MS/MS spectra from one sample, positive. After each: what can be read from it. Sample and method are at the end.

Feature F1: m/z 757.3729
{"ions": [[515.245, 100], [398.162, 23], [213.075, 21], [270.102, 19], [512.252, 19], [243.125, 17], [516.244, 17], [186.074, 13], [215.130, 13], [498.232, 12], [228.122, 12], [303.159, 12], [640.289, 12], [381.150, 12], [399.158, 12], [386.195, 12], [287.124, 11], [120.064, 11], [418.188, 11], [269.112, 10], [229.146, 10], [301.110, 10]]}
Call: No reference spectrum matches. Formula: undetermined. RT = 194 s

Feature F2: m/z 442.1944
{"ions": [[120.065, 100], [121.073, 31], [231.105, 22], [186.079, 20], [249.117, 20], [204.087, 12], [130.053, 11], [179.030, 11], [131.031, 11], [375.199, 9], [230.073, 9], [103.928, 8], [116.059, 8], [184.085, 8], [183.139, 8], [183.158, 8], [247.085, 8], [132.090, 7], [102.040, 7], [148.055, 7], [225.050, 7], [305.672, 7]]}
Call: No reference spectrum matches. Formula: undetermined. RT = 231 s

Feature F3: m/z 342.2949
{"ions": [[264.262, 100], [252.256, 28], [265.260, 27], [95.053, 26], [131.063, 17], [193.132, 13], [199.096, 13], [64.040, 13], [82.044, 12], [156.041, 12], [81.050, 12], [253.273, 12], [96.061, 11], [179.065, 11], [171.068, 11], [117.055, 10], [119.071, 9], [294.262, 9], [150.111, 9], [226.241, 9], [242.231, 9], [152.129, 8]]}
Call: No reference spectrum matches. Formula: undetermined. RT = 444 s

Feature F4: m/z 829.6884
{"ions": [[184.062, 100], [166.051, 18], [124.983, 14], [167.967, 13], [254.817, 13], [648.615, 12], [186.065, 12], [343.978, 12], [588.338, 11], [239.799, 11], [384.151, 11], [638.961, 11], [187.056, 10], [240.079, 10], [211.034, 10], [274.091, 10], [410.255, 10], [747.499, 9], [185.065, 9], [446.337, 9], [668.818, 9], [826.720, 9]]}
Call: Tentative composition C48H95NO7P+. What was isolated is the M+1 isotope of that ion. RT = 493 s

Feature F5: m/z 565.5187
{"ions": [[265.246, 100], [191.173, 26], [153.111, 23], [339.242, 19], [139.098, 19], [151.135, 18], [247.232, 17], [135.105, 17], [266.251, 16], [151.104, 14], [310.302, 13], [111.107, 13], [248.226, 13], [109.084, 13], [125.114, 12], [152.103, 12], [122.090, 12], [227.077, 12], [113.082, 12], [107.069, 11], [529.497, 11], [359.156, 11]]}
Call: Tentative composition C36H69O4+. The call may need more than this one scan. Some main peaks are unassigned, so the spectrum may be mixed. RT = 543 s

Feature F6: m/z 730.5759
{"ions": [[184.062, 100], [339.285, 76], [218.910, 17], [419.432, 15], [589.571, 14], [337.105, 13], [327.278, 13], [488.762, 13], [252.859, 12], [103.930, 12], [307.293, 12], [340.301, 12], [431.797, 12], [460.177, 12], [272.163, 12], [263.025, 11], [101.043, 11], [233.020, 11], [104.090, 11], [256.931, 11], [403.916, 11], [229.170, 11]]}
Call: Tentative composition C41H81NO7P+. A better scan would help confirm this. Some main peaks are unassigned, so the spectrum may be mixed. RT = 589 s

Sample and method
Sample origin: Homo sapiens
Mass spectrometer: maXis
This injection: method: C18 reversed-phase, positive ESI, maXis qTOF; material: sputum
Project: Cross Sectional CF Sputum Samples
Repository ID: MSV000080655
